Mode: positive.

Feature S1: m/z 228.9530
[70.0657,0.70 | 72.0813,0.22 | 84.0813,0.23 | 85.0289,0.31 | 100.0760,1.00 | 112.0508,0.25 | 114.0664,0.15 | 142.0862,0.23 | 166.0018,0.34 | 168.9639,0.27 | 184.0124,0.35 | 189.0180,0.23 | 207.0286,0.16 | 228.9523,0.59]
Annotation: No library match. No formula scored well. It comes off at 19 s.

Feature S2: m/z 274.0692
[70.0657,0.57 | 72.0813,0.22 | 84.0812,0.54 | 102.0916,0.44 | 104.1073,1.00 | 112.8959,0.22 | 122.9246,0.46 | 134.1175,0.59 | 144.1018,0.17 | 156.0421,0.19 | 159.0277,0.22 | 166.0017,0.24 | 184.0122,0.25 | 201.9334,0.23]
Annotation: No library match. Candidate ion formulas, none certain: C7H17NO8P+ (60% of fragment height). By mass alone: 134.1175 C6H16NO2+, 104.1073 C5H14NO+, 102.0916 C5H12NO+, 84.0812 C5H10N+, 72.0813 C4H10N+, 70.0657 C4H8N+. Commonly read as 104.1073 (choline), 84.0812 (lysine or pipecolate immonium), 70.0657 (proline immonium), though other structures fit. It comes off at 19 s.

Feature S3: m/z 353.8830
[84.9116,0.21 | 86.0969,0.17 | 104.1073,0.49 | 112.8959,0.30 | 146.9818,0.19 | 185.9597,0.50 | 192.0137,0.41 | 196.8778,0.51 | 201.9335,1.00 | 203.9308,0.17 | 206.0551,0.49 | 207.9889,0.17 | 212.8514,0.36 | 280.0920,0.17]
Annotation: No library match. No formula scored well. By mass alone: 104.1073 C5H14NO+, 86.0969 C5H12N+. Commonly read as 104.1073 (choline), 86.0969 (leucine or isoleucine immonium), though other structures fit. It comes off at 19 s.

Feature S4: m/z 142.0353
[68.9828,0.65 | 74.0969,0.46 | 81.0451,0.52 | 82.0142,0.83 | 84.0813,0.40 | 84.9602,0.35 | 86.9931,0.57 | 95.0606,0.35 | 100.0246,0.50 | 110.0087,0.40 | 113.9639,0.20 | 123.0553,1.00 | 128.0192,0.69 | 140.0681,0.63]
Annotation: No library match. No formula scored well. Precursor loses CH4O to 110.0087, C2H2O to 100.0246, C2H4O2 to 82.0142. It comes off at 19 s.

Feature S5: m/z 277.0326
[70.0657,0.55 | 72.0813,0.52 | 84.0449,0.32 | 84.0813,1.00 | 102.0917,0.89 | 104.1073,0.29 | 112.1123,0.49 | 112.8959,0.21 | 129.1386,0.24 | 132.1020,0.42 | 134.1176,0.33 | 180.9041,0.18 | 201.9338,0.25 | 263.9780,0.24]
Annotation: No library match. No formula scored well. By mass alone: 84.0449 C4H6NO+, 72.0813 C4H10N+, 70.0657 C4H8N+. Commonly read as 84.0449 (glutamate or glutamine fragment), 70.0657 (proline immonium), though other structures fit. It comes off at 20 s.

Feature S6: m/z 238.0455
[70.0657,0.15 = C4H8N+ | 72.0813,0.08 = C4H10N+ | 84.0812,0.23 = C5H10N+ | 84.9602,0.07 | 104.1073,1.00 | 105.1106,0.71 | 120.1021,0.22 = C5H14NO2+ | 129.1023,0.06 | 136.9310,0.05 | 166.0018,0.15 | 181.9795,0.07 | 184.0124,0.15 | 195.0029,0.35 = C3H9NaO6P+ (C2H5N lost) | 238.0453,0.06 = C5H14NNaO6P+ precursor]
Annotation: [M+Na]+ of C5H14NO6P, probably glycerol-3-phosphoethanolamine, NCCOP(=O)(O)OCC(O)CO. Confidence 0.80. It comes off at 20 s.
Ranked candidates for C5H14NO6P [M+Na]+: glycerol-3-phosphoethanolamine, NCCOP(=O)(O)OCC(O)CO: 80%; other: 20%

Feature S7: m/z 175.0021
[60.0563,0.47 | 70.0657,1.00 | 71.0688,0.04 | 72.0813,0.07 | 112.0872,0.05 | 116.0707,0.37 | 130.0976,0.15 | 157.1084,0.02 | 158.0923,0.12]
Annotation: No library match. No formula scored well. It comes off at 20 s.

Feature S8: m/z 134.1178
[58.0658,0.04 = C3H8N+ (C3H8O2 lost) | 59.0736,0.05 | 74.0242,0.07 | 86.0969,0.57 = C5H12N+ (CH4O2 lost) | 87.0268,0.05 | 87.0558,0.05 | 87.1002,0.11 | 90.0554,1.00 = C3H8NO2+ (C3H8 lost) | 91.0587,0.21 | 102.0917,0.78 = C5H12NO+ (CH4O lost) | 103.0950,0.04 | 132.0768,0.42 | 132.1020,0.06 | 134.1176,0.37 = C6H16NO2+ precursor]
Annotation: Likely formula C6H16NO2 ([M]+, ion C6H16NO2+). A better scan would help confirm this. Confidence 0.70. It comes off at 20 s.
Ranked candidates for C6H16NO2 [M]+: COC(O)C[N+](C)(C)C (in silico): 16%; other: 84%

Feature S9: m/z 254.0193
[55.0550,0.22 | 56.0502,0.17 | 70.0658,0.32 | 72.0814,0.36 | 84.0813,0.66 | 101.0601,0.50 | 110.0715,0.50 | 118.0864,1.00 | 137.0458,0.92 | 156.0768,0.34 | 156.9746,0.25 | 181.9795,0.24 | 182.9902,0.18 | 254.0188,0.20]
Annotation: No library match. No formula scored well. It comes off at 21 s.

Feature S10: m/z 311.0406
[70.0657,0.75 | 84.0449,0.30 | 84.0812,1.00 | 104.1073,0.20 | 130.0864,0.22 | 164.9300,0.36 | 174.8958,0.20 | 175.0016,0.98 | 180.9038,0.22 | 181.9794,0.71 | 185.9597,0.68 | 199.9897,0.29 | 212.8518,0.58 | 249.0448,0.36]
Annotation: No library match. No formula scored well. By mass alone: 104.1073 C5H14NO+, 84.0812 C5H10N+, 84.0449 C4H6NO+, 70.0657 C4H8N+. Commonly read as 104.1073 (choline), 84.0812 (lysine or pipecolate immonium), 84.0449 (glutamate or glutamine fragment), though other structures fit. It comes off at 21 s.

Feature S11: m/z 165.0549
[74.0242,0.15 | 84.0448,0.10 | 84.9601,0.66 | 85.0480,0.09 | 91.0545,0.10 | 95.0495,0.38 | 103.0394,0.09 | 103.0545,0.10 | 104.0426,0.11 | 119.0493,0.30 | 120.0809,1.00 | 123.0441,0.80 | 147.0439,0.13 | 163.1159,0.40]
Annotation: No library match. No formula scored well. Precursor loses H2O to 147.0439, C2H2O to 123.0441, CH2O2 to 119.0493. By mass alone: 103.0545 C8H7+, 95.0495 C6H7O+, 91.0545 C7H7+, 84.0448 C4H6NO+. It comes off at 21 s.

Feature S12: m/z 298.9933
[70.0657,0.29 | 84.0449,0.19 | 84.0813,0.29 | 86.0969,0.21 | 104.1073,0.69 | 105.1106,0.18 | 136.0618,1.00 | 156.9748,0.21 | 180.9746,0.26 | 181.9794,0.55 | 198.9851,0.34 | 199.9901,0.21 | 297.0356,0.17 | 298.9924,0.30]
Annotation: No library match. No formula scored well. By mass alone: 86.0969 C5H12N+, 84.0813 C5H10N+, 84.0449 C4H6NO+, 70.0657 C4H8N+. Commonly read as 84.0813 (lysine or pipecolate immonium), 84.0449 (glutamate or glutamine fragment), 70.0657 (proline immonium), though other structures fit. It comes off at 22 s.

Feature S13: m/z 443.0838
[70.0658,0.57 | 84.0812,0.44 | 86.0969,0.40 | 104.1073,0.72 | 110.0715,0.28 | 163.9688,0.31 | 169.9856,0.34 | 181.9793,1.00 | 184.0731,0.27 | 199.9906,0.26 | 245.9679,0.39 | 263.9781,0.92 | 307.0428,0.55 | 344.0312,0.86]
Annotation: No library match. Candidate ion formulas, none certain: C11H21N6O9P2+ (96% of fragment height). By mass alone: 110.0715 C5H8N3+, 104.1073 C5H14NO+, 86.0969 C5H12N+, 84.0812 C5H10N+, 70.0658 C4H8N+. Commonly read as 110.0715 (histidine immonium), 104.1073 (choline), 84.0812 (lysine or pipecolate immonium), though other structures fit. It comes off at 22 s.

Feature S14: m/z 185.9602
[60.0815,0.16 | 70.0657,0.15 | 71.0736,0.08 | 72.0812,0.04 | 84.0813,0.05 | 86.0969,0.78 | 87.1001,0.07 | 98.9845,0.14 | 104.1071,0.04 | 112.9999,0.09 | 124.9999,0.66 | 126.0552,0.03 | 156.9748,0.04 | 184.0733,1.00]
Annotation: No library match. No formula scored well. It comes off at 23 s.

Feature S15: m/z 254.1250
[55.0549,0.13 = C4H7+ | 70.0657,0.14 = C4H8N+ | 72.0813,0.19 = C4H10N+ | 84.0813,0.36 = C5H10N+ | 100.0760,0.12 = C5H10NO+ | 101.0600,0.29 = C5H9O2+ | 110.0716,0.17 = C5H8N3+ | 118.0864,0.61 = C5H12NO2+ | 136.9310,0.11 | 137.0458,1.00 = C5H5N4O+ | 154.9415,0.13 | 156.0766,0.09 = C6H10N3O2+ (C4H6N2O lost) | 156.9745,0.12 | 172.9522,0.08]
Annotation: Tentatively Didanosine, O=c1nc[nH]c2c1ncn2C1CCC(CO)O1 (C10H12N4O3, [M+NH4]+). Confidence 0.64. It comes off at 23 s.
Ranked candidates for C10H12N4O3 [M+NH4]+: Didanosine, O=c1nc[nH]c2c1ncn2C1CCC(CO)O1: 64%; other: 36%

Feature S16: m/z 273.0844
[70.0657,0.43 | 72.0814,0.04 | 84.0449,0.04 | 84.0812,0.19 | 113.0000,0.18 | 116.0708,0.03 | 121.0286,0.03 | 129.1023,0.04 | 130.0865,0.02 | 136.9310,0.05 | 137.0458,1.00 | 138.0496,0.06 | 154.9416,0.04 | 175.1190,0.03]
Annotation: The ion at 137.0458 would be the monomer if this is a proton-bound dimer. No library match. No formula scored well. By mass alone: 84.0812 C5H10N+, 70.0657 C4H8N+. Commonly read as 84.0812 (lysine or pipecolate immonium), 70.0657 (proline immonium), though other structures fit. It comes off at 24 s.

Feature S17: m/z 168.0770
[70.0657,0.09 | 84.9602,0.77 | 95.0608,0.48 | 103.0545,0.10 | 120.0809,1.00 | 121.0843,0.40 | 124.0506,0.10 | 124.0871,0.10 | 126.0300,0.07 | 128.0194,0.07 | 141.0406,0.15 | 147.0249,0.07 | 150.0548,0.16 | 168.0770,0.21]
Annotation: Tentative composition C7H10N3O2+. Much of the strong signal is not assigned to this ion. It comes off at 24 s.

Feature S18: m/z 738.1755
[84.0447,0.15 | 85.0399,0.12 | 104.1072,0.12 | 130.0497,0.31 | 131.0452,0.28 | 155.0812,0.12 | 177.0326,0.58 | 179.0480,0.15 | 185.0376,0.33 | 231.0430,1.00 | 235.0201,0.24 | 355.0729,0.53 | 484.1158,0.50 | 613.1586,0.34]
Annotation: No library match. No formula scored well. By mass alone: 130.0497 C5H8NO3+, 104.1072 C5H14NO+, 85.0399 C3H5N2O+, 84.0447 C4H6NO+. Commonly read as 84.0447 (glutamate or glutamine fragment), though other structures fit. It comes off at 24 s.

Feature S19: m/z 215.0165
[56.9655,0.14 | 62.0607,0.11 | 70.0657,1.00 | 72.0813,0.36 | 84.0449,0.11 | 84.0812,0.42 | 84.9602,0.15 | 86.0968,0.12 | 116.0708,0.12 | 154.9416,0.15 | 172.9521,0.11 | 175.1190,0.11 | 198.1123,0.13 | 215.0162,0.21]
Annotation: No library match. No formula scored well. It comes off at 25 s.

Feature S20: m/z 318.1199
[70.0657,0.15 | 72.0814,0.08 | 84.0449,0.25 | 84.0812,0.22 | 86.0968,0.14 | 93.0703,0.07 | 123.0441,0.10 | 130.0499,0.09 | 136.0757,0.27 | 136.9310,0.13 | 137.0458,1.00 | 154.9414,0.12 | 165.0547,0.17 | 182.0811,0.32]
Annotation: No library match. Candidate ion formulas, none certain: C14H24NO3S2+ (87% of fragment height). By mass alone: 130.0499 C5H8NO3+, 93.0703 C7H9+, 86.0968 C5H12N+, 84.0812 C5H10N+, 84.0449 C4H6NO+, 72.0814 C4H10N+, 70.0657 C4H8N+. Commonly read as 84.0812 (lysine or pipecolate immonium), 84.0449 (glutamate or glutamine fragment), though other structures fit. It comes off at 26 s.

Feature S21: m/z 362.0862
[70.0657,0.07 = C4H8N+ | 72.0813,0.03 | 81.0339,0.03 | 84.0448,0.02 | 84.0812,0.06 = C5H10N+ | 86.0968,0.05 = C5H12N+ | 97.0287,0.12 = C5H5O2+ | 113.0000,0.03 | 129.1021,0.02 | 136.0617,1.00 | 137.0659,0.05 | 152.0565,0.16 | 362.0853,0.06 = C11H17N5O7P+ precursor]
Annotation: Likely formula C11H16N5O7P ([M+H]+, ion C11H17N5O7P+). Confidence 0.95. It comes off at 27 s.
Ranked candidates for C11H16N5O7P [M+H]+: COP(=O)(O)OCC1OC(n2cnc3c(N)ncnc32)C(O)C1O: 30%; 2'-O-methyladenosine 5'-monophosphate, COC1C(O)C(COP(=O)(O)O)OC1n1cnc2c(N)ncnc21: 6%; other: 64%

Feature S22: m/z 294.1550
[70.0658,0.33 = C4H8N+ | 72.0813,0.87 = C4H10N+ | 81.0704,0.30 = C6H9+ | 84.0812,0.45 = C5H10N+ | 86.0968,0.57 = C5H12N+ | 88.0397,0.30 = C3H6NO2+ | 104.1073,0.40 = C5H14NO+ | 107.0494,0.45 = C7H7O+ | 120.0809,0.42 = C8H10N+ | 206.1175,0.68 | 230.1383,0.46 = C11H20NO4+ (CH2O2 + H2O lost) | 258.1331,0.38 = C12H20NO5+ (2 H2O lost) | 276.1436,1.00 = C12H22NO6+ (H2O lost) | 277.1903,0.26]
Annotation: Likely formula C12H23NO7 ([M+H]+, ion C12H24NO7+). Confidence 0.82. It comes off at 27 s.

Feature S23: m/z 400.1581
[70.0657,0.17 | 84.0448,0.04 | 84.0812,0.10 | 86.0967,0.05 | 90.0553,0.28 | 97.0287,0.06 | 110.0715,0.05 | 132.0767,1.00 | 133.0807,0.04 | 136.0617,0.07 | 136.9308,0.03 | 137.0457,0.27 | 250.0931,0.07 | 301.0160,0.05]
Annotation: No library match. No formula scored well. By mass alone: 97.0287 C5H5O2+, 90.0553 C3H8NO2+, 84.0812 C5H10N+, 70.0657 C4H8N+. Commonly read as 70.0657 (proline immonium), though other structures fit. It comes off at 27 s.

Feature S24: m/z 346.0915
[70.0657,0.14 = C4H8N+ | 72.0813,0.05 = C4H10N+ | 81.0340,0.17 = C5H5O+ | 84.0448,0.05 = C4H6NO+ | 84.0812,0.14 = C5H10N+ | 86.0968,0.07 = C5H12N+ | 113.0000,0.03 | 116.0707,0.04 | 129.1022,0.04 | 136.0617,1.00 | 137.0661,0.03]
Annotation: [M+H]+ of C11H16N5O6P; a weak lead is COP(=O)(O)OCC1OC(n2cnc3c(N)ncnc32)CC1O or something close to it. Likely class: Purine nucleotides. Confidence 0.51. It comes off at 27 s.
Ranked candidates for C11H16N5O6P [M+H]+: COP(=O)(O)OCC1OC(n2cnc3c(N)ncnc32)CC1O: 13%; COC1CC(n2cnc3c(N)ncnc32)OC1COP(=O)(O)O: 13%; other: 74%

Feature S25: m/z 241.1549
[58.0658,0.14 = C3H8N+ | 70.0657,0.12 = C4H8N+ | 72.0813,0.03 = C4H10N+ | 82.0656,0.03 = C5H8N+ | 84.0449,0.04 = C4H6NO+ | 84.0812,0.15 = C5H10N+ | 86.0969,0.06 = C5H12N+ | 98.9846,0.04 | 128.0707,0.03 = C6H10NO2+ | 128.1070,0.04 = C7H14NO+ | 136.9311,0.03 | 154.9417,0.04 | 196.0971,0.06 = C10H14NO3+ (C2H7N lost) | 241.1543,1.00 = C12H21N2O3+ precursor]
Annotation: Tentative composition C12H21N2O3+. Confidence 0.57. It comes off at 28 s.

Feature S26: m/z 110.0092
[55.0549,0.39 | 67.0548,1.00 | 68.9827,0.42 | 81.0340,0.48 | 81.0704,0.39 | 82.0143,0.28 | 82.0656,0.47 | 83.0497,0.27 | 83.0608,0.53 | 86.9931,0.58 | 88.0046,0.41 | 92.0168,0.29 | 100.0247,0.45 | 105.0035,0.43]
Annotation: Likely magnesium adduct ion: MgC3H4NO2+. A better scan would help confirm this. Confidence 0.86. It comes off at 29 s.

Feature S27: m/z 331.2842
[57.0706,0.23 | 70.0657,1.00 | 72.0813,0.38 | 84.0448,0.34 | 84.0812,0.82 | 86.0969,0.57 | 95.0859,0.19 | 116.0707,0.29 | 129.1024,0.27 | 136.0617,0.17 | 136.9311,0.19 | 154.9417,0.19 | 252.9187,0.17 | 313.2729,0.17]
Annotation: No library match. No formula scored well. By mass alone: 116.0707 C5H10NO2+, 95.0859 C7H11+, 86.0969 C5H12N+, 84.0812 C5H10N+, 84.0448 C4H6NO+, 72.0813 C4H10N+, 70.0657 C4H8N+, 57.0706 C4H9+. Commonly read as 86.0969 (leucine or isoleucine immonium), 84.0812 (lysine or pipecolate immonium), 84.0448 (glutamate or glutamine fragment), though other structures fit. It comes off at 29 s.

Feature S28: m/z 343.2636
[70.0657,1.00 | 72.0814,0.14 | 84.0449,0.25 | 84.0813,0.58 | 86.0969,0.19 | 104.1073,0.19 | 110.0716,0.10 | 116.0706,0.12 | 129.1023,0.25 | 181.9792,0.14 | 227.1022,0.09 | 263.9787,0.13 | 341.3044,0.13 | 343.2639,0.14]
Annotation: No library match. No formula scored well. By mass alone: 116.0706 C5H10NO2+, 110.0716 C5H8N3+, 104.1073 C5H14NO+, 86.0969 C5H12N+, 84.0813 C5H10N+, 84.0449 C4H6NO+, 72.0814 C4H10N+, 70.0657 C4H8N+. Commonly read as 104.1073 (choline), 86.0969 (leucine or isoleucine immonium), 84.0813 (lysine or pipecolate immonium), though other structures fit. It comes off at 29 s.

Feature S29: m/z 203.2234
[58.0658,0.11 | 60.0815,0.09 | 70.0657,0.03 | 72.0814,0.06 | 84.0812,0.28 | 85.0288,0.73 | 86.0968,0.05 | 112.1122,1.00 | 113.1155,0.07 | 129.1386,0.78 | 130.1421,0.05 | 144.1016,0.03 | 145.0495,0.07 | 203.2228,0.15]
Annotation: Spermine, NCCCNCCCCNCCCN; C10H26N4, [M+H]+. No standard was run. Much of the strong signal is not assigned to this ion. It comes off at 30 s.

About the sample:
Organism or sample type: Mus musculus
MS platform: Q Exactive Plus
Treatment: vehicle
Intestine segment position: C
Health: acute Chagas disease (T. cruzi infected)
Material: large intestine tissue
Time: 10 days of treatment
Project: acute stage Chagas disease carnitine treatment, large intestine (positive mode)
Repository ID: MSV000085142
